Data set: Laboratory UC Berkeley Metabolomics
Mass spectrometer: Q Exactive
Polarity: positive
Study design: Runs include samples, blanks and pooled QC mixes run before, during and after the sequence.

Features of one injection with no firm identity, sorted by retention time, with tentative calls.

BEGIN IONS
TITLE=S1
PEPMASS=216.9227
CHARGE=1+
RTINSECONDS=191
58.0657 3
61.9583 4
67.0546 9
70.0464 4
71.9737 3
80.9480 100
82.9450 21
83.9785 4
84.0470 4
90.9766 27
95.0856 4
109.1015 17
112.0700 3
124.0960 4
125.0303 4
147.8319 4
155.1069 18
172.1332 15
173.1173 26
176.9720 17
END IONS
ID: Reads as inorganic or metal-containing ion. Confidence 0.80.

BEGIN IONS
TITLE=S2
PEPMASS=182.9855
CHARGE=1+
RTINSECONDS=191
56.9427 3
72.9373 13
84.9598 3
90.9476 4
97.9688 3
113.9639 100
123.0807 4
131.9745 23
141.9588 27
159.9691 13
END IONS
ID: Reads as inorganic or metal-containing ion. Confidence 0.80.

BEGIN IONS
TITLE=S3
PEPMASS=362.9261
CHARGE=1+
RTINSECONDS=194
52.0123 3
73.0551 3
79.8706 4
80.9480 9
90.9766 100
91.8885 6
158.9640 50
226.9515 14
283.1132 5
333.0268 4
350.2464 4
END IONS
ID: Reads as inorganic or metal-containing ion. Confidence 0.80.
